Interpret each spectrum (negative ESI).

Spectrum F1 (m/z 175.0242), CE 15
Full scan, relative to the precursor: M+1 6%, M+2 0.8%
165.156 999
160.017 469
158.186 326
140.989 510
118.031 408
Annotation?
Ion formula probably C6H7O6-. Some main peaks are unassigned, so the spectrum may be mixed. RT = 3.9 min

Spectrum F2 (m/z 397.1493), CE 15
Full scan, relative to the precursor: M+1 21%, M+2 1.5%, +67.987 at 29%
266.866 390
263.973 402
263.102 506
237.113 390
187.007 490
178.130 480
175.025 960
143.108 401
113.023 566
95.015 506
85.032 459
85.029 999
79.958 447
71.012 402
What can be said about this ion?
The ion is C19H25O9-. A better scan would help confirm this. Some main peaks are unassigned, so the spectrum may be mixed. RT = 4.8 min

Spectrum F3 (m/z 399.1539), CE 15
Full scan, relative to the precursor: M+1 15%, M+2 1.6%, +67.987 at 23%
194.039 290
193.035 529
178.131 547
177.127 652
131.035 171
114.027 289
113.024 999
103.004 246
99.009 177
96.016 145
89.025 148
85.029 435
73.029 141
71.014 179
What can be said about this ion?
Formula: undetermined. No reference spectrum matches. RT = 4.1 min

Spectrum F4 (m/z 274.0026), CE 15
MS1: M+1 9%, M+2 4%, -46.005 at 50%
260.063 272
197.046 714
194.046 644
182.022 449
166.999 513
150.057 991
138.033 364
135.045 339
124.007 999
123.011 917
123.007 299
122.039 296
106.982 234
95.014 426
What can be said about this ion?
The ion is C9H8NO7S-. RT = 2.0 min

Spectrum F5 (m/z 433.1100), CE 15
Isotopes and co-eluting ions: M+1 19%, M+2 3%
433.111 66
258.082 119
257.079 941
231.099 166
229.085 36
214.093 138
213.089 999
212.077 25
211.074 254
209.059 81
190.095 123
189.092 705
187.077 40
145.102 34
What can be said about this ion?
Likely formula C19H24O10 ([M+Na-2H]-, ion C19H22NaO10-). Another ion of the same compound would help confirm this. RT = 4.6 min.
Peak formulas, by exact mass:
- 433.111 precursor
- 257.079 C13H14NaO4-
- 231.099 C12H16NaO3-
- 213.089 C12H14NaO2-
- 211.074 C12H12NaO2-
- 209.059 C12H10NaO2-
- 189.092 C12H13O2-
- 187.077 C12H11O2-

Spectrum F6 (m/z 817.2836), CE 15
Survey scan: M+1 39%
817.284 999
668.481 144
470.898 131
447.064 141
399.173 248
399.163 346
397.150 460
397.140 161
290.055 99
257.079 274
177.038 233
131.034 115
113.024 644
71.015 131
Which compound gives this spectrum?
Formula: undetermined. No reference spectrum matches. RT = 3.9 min

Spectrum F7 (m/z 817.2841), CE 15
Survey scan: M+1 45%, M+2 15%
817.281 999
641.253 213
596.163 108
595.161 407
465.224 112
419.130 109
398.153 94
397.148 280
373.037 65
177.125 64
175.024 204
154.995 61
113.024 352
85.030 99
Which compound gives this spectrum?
Neutral losses: C6H8O6 to 641.253. Formula: undetermined. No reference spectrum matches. RT = 3.8 min

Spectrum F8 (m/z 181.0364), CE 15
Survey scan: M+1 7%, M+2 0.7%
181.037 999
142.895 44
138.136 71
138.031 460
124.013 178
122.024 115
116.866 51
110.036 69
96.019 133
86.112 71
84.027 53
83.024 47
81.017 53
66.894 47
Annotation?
[M-H]- of C6H6N4O3, probably 1-methyluric acid, Cn1c(=O)[nH]c2[nH]c(=O)[nH]c2c1=O. RT = 1.7 min

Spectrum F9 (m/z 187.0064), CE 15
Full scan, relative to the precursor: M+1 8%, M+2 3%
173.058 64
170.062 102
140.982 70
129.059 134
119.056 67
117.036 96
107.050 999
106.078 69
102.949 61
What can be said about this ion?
Likely formula C7H8O4S ([M-H]-, ion C7H7O4S-). RT = 3.4 min.
Peak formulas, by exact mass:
- 107.050 C7H7O- (loss of SO3)
Possible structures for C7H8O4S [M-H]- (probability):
- p-Cresol sulfate, Cc1ccc(OS(=O)(=O)O)cc1 35%
- o-cresol sulfate, Cc1ccccc1OS(=O)(=O)O 5%
- none of these 60%

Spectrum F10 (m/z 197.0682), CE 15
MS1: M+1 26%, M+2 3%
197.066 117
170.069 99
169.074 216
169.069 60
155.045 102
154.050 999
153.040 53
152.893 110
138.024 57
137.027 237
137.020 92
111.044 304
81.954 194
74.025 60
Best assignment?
Neutral losses: CO to 169.074. Formula: undetermined. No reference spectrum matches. RT = 1.6 min

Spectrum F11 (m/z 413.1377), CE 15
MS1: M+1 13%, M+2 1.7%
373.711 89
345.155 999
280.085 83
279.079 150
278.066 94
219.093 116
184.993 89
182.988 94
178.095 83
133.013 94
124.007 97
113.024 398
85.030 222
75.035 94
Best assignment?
Formula: undetermined. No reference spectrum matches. RT = 4.5 min

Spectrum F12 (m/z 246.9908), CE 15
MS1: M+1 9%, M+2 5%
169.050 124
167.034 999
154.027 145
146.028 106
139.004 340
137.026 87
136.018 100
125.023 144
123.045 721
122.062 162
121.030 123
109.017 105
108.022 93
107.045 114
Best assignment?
Ion formula probably C8H7O7S-. RT = 1.9 min.
Peak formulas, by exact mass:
- 167.034 C8H7O4- (loss of SO3)
- 123.045 C7H7O2-
- 121.030 C7H5O2-

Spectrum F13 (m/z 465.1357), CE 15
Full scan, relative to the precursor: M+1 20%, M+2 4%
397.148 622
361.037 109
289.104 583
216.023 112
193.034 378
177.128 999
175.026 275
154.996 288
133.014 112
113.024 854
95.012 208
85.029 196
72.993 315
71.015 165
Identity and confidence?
Neutral losses: C6H8O6 to 289.104. Formula: undetermined. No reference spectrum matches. RT = 4.2 min

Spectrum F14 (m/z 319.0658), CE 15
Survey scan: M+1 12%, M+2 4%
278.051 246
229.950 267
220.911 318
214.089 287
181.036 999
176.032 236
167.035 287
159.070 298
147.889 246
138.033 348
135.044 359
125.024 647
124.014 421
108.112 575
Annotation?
Ion formula probably C12H15O10-. A better scan would help confirm this. Some main peaks are unassigned, so the spectrum may be mixed. RT = 1.7 min

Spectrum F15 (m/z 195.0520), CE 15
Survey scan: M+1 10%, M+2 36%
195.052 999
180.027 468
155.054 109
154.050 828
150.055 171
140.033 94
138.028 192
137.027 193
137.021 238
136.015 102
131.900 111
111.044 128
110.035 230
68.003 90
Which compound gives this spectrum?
Likely formula C7H8N4O3 ([M-H]-, ion C7H7N4O3-). RT = 1.6 min

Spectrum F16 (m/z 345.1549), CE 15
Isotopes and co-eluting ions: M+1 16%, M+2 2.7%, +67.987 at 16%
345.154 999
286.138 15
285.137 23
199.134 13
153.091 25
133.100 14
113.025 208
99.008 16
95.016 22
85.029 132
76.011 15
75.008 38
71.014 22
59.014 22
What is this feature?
Ion formula probably C16H25O8-. RT = 4.8 min.
Peak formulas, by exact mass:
- 345.154 precursor
- 285.137 C14H21O6- (loss of C2H4O2)
- 199.134 C11H19O3-
- 153.091 C9H13O2-
- 113.025 C5H5O3-
- 99.008 C4H3O3-
- 85.029 C4H5O2-
- 75.008 C2H3O3-
- 71.014 C3H3O2-
- 59.014 C2H3O2-

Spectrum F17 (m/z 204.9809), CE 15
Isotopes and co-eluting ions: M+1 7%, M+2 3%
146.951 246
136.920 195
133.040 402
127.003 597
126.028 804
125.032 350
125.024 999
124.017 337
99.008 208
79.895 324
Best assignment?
Ion formula probably C6H5O6S-. Some main peaks are unassigned, so the spectrum may be mixed. RT = 1.5 min

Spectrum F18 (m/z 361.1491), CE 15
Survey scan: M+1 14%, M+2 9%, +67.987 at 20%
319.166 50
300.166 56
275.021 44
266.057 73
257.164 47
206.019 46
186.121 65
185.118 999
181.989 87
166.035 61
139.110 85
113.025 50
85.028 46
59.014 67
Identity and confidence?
Likely formula C16H26O9 ([M-H]-, ion C16H25O9-). RT = 3.3 min.
Peak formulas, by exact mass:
- 185.118 C10H17O3-
- 113.025 C5H5O3-
- 85.028 C4H5O2-
- 59.014 C2H3O2-

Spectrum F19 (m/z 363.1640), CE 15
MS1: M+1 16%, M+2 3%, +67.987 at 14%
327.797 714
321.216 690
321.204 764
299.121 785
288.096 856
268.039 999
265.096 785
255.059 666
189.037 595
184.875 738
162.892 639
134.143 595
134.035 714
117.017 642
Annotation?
Ion formula probably C16H27O9-. A better scan would help confirm this. Some main peaks are unassigned, so the spectrum may be mixed. RT = 3.5 min

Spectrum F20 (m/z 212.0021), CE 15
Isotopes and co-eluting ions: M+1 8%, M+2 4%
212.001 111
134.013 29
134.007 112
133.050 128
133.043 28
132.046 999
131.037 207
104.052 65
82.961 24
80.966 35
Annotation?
[M-H]- of C8H7NO4S; best candidate, uncertain: Indoxyl sulfate, O=S(=O)(O)Oc1c[nH]c2ccccc12. RT = 2.6 min.
Peak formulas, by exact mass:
- 212.001 precursor
- 134.007 C7H4NS- (loss of CH2O4)
- 132.046 C8H6NO- (loss of SO3)
- 104.052 C7H6N-
Possible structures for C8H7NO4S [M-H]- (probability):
- Indoxyl sulfate, O=S(=O)(O)Oc1c[nH]c2ccccc12 55%
- none of these 45%

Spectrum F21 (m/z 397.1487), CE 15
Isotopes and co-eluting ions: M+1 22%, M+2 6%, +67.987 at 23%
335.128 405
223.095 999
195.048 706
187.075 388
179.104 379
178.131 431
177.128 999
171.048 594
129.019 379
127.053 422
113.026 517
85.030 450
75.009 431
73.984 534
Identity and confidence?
Formula: undetermined. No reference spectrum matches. RT = 3.5 min

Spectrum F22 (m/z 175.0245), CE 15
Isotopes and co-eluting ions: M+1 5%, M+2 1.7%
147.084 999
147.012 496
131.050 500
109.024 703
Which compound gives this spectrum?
Ion formula probably C6H7O6-. Some main peaks are unassigned, so the spectrum may be mixed. RT = 4.1 min

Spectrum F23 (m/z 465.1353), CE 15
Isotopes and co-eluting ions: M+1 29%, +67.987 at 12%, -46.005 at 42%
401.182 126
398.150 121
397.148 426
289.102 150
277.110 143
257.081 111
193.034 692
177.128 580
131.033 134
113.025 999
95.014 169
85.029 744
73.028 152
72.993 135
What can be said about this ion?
Neutral losses: C6H8O6 to 289.102. Formula: undetermined. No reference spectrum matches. RT = 4.1 min

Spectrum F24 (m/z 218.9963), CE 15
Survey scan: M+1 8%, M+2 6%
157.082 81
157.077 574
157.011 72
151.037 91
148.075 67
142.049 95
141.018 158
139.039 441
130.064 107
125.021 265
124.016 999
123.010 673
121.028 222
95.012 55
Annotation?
Likely formula C7H8O6S ([M-H]-, ion C7H7O6S-). Class: Organic sulfuric acids and derivatives. A better scan would help confirm this. RT = 1.7 min.
Peak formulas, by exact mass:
- 141.018 C6H5O4- (loss of CH2O2S)
- 121.028 C7H5O2- (loss of H2O4S)

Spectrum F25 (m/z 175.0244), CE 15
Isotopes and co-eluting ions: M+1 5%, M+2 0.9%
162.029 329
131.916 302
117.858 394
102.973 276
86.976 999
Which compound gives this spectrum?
Ion formula probably C6H7O6-. Some main peaks are unassigned, so the spectrum may be mixed. RT = 4.2 min

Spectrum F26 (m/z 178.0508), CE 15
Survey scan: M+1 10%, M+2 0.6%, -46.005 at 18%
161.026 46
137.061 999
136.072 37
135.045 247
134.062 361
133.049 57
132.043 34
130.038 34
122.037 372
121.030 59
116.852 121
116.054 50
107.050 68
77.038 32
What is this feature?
The ion is C9H8NO3-. Some main peaks are unassigned, so the spectrum may be mixed. RT = 2.6 min

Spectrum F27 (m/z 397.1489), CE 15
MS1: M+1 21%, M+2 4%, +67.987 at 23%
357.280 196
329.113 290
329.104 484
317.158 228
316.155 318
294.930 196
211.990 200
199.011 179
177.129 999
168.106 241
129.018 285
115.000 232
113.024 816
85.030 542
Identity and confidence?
Likely formula C19H26O9 ([M-H]-, ion C19H25O9-). A better scan would help confirm this. RT = 4.4 min.
Peak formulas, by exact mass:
- 329.104 C18H17O6- (loss of CH8O3)
- 199.011 C4H7O9-
- 177.129 C12H17O-
- 129.018 C5H5O4-
- 113.024 C5H5O3-
- 85.030 C4H5O2-

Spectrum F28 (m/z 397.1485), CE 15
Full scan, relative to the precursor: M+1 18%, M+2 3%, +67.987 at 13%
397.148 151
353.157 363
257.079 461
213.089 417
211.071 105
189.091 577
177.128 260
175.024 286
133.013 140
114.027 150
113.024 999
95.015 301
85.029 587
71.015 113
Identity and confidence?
Likely formula C19H26O9 ([M-H]-, ion C19H25O9-). A better scan would help confirm this. RT = 4.0 min.
Peak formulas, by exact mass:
- 397.148 precursor
- 189.091 C12H13O2-
- 177.128 C12H17O-
- 175.024 C6H7O6-
- 113.024 C5H5O3-
- 95.015 C5H3O2-
- 85.029 C4H5O2-
- 71.015 C3H3O2-

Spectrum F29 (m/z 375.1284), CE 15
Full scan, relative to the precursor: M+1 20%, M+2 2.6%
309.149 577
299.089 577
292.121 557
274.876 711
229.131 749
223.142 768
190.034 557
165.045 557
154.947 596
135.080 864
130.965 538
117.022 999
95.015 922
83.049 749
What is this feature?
Ion formula probably C16H23O10-. A better scan would help confirm this. Some main peaks are unassigned, so the spectrum may be mixed. RT = 3.3 min

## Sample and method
MS platform: Waters SYNAPT G2-S
